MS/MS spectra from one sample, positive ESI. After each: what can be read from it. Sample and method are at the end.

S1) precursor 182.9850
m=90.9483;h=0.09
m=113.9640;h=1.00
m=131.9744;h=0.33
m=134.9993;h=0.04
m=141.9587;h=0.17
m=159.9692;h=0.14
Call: Reads as inorganic or metal-containing ion. Confidence 0.80. Elutes at 0.5 min.

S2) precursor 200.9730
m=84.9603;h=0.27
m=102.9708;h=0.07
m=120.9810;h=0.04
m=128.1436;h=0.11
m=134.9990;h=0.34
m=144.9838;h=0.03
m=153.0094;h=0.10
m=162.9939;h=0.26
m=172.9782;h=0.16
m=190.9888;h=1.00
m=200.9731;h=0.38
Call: Likely calcium adduct ion: CaC8H3NO3+. Confidence 0.93. Elutes at 0.5 min.

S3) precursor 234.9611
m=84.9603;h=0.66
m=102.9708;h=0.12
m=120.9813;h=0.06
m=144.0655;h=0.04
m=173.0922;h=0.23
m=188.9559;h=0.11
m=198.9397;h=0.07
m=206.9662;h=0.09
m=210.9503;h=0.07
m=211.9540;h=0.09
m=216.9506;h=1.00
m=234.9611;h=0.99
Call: Reads as inorganic or metal-containing ion. Confidence 0.80. Elutes at 0.5 min.

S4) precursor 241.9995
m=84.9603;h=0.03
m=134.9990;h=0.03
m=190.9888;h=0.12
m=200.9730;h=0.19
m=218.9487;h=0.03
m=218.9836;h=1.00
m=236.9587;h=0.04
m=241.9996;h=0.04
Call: Reads as inorganic or metal-containing ion. Confidence 0.80. Elutes at 0.6 min.

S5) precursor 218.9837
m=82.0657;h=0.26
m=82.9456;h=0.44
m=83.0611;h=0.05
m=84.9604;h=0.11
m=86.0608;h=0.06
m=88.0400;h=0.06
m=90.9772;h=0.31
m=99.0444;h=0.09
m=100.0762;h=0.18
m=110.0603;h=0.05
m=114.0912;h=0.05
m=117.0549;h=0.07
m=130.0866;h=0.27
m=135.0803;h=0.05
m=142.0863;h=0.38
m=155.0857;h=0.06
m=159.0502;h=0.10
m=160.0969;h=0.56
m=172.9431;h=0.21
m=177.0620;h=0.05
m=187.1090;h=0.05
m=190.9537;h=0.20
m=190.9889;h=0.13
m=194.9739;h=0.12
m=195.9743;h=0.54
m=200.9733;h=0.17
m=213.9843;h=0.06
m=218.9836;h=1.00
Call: Reads as inorganic or metal-containing ion. A better scan would help confirm this. Confidence 0.78. Elutes at 0.6 min.

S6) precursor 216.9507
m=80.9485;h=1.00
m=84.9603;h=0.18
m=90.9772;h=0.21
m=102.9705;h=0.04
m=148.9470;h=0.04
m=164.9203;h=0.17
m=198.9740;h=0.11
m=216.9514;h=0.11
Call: Reads as inorganic or metal-containing ion. Confidence 0.80. Elutes at 0.6 min.

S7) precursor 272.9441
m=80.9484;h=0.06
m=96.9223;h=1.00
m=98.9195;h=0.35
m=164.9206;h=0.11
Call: Reads as inorganic or metal-containing ion. Confidence 0.80. Elutes at 0.6 min.

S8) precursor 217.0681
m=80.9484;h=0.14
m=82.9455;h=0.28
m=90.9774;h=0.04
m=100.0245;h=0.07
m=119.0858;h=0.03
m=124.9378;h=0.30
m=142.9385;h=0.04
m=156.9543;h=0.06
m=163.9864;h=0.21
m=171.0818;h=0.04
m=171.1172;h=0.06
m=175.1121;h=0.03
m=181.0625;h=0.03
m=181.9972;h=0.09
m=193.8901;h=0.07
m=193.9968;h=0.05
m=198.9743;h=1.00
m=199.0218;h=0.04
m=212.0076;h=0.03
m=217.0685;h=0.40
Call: Reads as inorganic or metal-containing ion. A better scan would help confirm this. Confidence 0.78. Elutes at 0.6 min.

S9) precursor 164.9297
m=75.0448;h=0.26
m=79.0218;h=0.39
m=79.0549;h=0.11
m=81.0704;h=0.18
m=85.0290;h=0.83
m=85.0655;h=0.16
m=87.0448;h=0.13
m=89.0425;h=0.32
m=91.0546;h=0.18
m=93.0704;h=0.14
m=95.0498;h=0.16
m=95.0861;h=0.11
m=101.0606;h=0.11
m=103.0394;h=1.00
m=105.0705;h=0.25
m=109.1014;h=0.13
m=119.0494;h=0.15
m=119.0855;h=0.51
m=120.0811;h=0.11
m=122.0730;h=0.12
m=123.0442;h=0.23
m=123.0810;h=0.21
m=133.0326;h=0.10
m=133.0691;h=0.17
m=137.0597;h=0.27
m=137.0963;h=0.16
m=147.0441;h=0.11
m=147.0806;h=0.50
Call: No confident match or formula. Elutes at 0.6 min.

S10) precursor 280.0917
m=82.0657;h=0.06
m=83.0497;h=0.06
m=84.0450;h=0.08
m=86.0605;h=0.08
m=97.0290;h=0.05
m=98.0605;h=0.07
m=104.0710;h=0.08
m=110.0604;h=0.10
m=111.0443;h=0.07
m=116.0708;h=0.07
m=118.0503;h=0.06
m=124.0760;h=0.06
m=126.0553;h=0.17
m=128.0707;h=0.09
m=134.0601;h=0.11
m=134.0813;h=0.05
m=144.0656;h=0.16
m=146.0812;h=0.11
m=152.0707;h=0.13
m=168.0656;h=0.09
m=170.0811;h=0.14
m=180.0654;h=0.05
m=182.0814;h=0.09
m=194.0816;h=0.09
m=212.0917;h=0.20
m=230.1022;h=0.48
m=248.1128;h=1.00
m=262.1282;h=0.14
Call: The ion is C8H20NNaO6P+. A better scan would help confirm this. Elutes at 0.6 min.

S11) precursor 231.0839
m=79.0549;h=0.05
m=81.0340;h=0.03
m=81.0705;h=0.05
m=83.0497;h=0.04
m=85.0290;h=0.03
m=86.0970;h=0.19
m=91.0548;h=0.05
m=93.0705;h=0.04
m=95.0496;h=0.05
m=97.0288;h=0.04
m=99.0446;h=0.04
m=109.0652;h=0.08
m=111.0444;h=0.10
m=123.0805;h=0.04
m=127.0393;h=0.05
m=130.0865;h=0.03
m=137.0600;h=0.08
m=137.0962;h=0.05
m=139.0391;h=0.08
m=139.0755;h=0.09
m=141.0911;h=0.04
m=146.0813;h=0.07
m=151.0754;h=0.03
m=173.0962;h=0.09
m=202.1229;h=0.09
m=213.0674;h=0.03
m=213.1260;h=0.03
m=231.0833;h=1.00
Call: Low-mass fragments fit 95.0496 C6H7O+, 91.0548 C7H7+, 81.0340 C5H5O+. Possible markers: 91.0548 (benzyl or tropylium). Elutes at 0.7 min.

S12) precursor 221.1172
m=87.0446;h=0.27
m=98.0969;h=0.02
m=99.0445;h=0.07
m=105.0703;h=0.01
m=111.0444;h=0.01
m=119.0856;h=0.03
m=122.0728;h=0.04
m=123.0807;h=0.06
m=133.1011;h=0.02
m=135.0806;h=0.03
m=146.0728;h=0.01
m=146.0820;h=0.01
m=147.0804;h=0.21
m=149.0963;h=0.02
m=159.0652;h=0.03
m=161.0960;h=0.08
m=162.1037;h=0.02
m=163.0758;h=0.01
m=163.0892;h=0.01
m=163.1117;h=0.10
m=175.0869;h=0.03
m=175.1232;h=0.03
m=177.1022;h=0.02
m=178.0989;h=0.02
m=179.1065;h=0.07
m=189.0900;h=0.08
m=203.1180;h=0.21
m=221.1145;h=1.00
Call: Neutral losses: C2H2O to 179.1065, C2H4O2 to 161.0960. Low-mass fragments fit 163.1117 C11H15O+, 161.0960 C11H13O+, 149.0963 C10H13O+, 135.0806 C9H11O+, 119.0856 C9H11+, 111.0444 C6H7O2+, 105.0703 C8H9+, 99.0445 C5H7O2+, 98.0969 C6H12N+, 87.0446 C4H7O2+. Elutes at 0.7 min.

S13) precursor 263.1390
m=83.0499;h=0.01 (C5H7O+)
m=111.0442;h=0.01
m=123.0806;h=0.01
m=125.0598;h=0.01 (C7H9O2+)
m=135.0804;h=0.02 (C9H11O+)
m=139.0393;h=0.01
m=139.0755;h=0.05 (C8H11O2+)
m=141.0909;h=0.01 (C8H13O2+)
m=144.0808;h=0.02 (C10H10N+)
m=149.0961;h=0.02 (C10H13O+)
m=158.0964;h=0.05 (C11H12N+)
m=163.0862;h=0.01
m=174.0912;h=0.02 (C11H12NO+ loss of C3H7NO2)
m=185.1079;h=0.01 (C12H13N2+ loss of C2H6O3)
m=189.1046;h=0.01
m=198.0791;h=0.01
m=203.1208;h=0.02
m=205.1223;h=0.01
m=213.1027;h=0.08 (C13H13N2O+ loss of CH6O2)
m=216.1030;h=0.04 (C13H14NO2+ loss of CH5NO)
m=217.1352;h=0.02
m=219.1492;h=0.01
m=230.1053;h=0.01
m=231.1140;h=0.12 (C13H15N2O2+ loss of CH4O)
m=245.0936;h=0.02
m=245.1286;h=0.22 (C14H17N2O2+ loss of H2O)
m=246.1126;h=0.01 (C14H16NO3+ loss of NH3)
m=263.1395;h=1.00 (C14H19N2O3+ precursor)
Call: C14H19N2O3+; most likely C14H18N2O3 as [M+H]+. No structure assigned. Confidence 0.87. Elutes at 0.7 min.

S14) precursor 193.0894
m=99.0445;h=0.06 (C5H7O2+ loss of C3H10OS)
m=103.0394;h=0.16 (C4H7O3+ loss of C4H10S)
m=113.0599;h=0.07 (C6H9O2+ loss of C2H8OS)
m=131.0704;h=1.00 (C6H11O3+ loss of C2H6S)
m=135.0806;h=0.08
m=193.0871;h=0.07
Call: C8H17O3S+; most likely C8H17O3S as [M]+. No structure assigned. Confidence 0.74. Elutes at 0.7 min.
Possible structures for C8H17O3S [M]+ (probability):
- COC(=O)CC(O)CC[S+](C)C (in silico), p=0.14
- not listed, p=0.86

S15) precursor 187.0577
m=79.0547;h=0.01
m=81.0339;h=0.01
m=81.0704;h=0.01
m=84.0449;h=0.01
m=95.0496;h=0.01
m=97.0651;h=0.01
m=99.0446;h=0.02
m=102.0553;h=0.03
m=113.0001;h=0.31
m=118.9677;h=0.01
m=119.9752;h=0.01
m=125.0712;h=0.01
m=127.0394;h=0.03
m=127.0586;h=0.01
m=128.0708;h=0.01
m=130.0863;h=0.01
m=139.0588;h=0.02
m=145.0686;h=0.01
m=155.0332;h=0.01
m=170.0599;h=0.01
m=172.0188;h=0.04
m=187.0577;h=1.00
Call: Tentative composition C6H12NaO5+. Elutes at 0.7 min.

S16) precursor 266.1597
m=75.0448;h=0.02 (C3H7O2+)
m=85.0289;h=0.01 (C4H5O2+)
m=87.0445;h=0.01 (C4H7O2+)
m=97.0289;h=0.01 (C5H5O2+)
m=98.0604;h=0.01 (C5H8NO+)
m=101.0600;h=0.04 (C5H9O2+)
m=103.0393;h=0.20 (C4H7O3+)
m=104.1073;h=0.03 (C5H14NO+)
m=111.0443;h=0.02 (C6H7O2+)
m=127.0390;h=0.02 (C6H7O3+)
m=129.0549;h=0.01 (C6H9O3+)
m=147.0652;h=0.03 (C6H11O4+)
m=156.0653;h=0.01
m=164.1429;h=0.01
m=175.0604;h=0.03
m=188.1070;h=0.01
m=192.1021;h=0.02
m=192.1381;h=0.01
m=206.1176;h=0.02
m=216.0858;h=0.01
m=220.0975;h=0.01
m=220.1329;h=0.02
m=234.0969;h=0.03
m=234.1138;h=0.02
m=248.0877;h=0.02
m=248.1290;h=0.10
m=248.1661;h=0.02
m=266.1597;h=1.00 (C11H24NO6+ precursor)
Call: Tentative composition C11H24NO6+. A better scan would help confirm this. Confidence 0.87. Elutes at 0.7 min.

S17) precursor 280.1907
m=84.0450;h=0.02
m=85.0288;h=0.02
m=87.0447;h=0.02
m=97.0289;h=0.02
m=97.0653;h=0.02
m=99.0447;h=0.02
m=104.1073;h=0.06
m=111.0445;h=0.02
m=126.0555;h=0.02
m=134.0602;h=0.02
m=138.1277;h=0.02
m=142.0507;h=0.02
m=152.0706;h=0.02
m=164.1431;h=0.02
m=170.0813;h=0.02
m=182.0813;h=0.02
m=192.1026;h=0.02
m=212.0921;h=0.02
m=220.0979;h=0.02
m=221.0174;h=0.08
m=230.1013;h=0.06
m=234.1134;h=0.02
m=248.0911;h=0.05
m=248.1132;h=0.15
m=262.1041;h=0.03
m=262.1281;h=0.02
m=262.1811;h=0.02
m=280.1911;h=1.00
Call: Tentative composition C16H26NO3+. This spectrum alone may not be enough to confirm it. Elutes at 0.7 min.

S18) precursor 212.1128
m=85.0290;h=1.00 (C4H5O2+)
m=87.0445;h=0.04 (C4H7O2+)
m=91.0395;h=0.62 (C3H7O3+)
m=97.0288;h=0.39 (C5H5O2+)
m=99.0445;h=0.07 (C5H7O2+)
m=109.0287;h=0.04 (C6H5O2+)
m=115.0392;h=0.03
m=127.0391;h=0.45 (C6H7O3+ loss of CH11NO3)
m=145.0495;h=0.61 (C6H9O4+ loss of CH9NO2)
m=163.0600;h=0.46 (C6H11O5+ loss of CH7NO)
Call: [M+NH4]+ of C7H14O6; a weak lead is Methyl beta-galactoside, COC1OC(CO)C(O)C(O)C1O or something close to it. Likely class: Organooxygen compounds. Confidence 0.51. Elutes at 0.7 min.
Possible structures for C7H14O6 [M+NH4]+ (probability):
- Methyl beta-galactoside, COC1OC(CO)C(O)C(O)C1O, p=0.51
- 1-(5-hydroxy-4-methoxy-1,3-dioxan-2-yl)ethane-1,2-diol, COC1OC(C(O)CO)OCC1O, p=0.11
- not listed, p=0.38

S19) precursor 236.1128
m=84.0449;h=0.23 (C4H6NO+)
m=96.0448;h=0.11 (C5H6NO+)
m=97.0288;h=0.11 (C5H5O2+)
m=98.0604;h=0.10 (C5H8NO+)
m=109.0287;h=0.04
m=126.0551;h=0.66 (C6H8NO2+)
m=127.0391;h=0.03
m=138.0549;h=1.00 (C7H8NO2+ loss of C2H10O4)
m=144.0655;h=0.41 (C6H10NO3+ loss of C3H8O3)
m=168.0654;h=0.18 (C8H10NO3+ loss of CH8O3)
m=186.0760;h=0.22 (C8H12NO4+ loss of CH6O2)
m=204.0865;h=0.20 (C8H14NO5+ loss of CH4O)
Call: [M+H]+ of C9H17NO6; probably Methyl 2-acetamido-2-deoxy-glucopyranoside, COC1OC(CO)C(O)C(O)C1NC(C)=O or a near isomer. Likely class: Organooxygen compounds. Confidence 0.78. Elutes at 0.7 min.

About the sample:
Source given for the study: environmental samples
MS platform: Q Exactive
Extract: solid-phase extraction, PPL cartridge
Material: seawater dissolved organic matter
Setting: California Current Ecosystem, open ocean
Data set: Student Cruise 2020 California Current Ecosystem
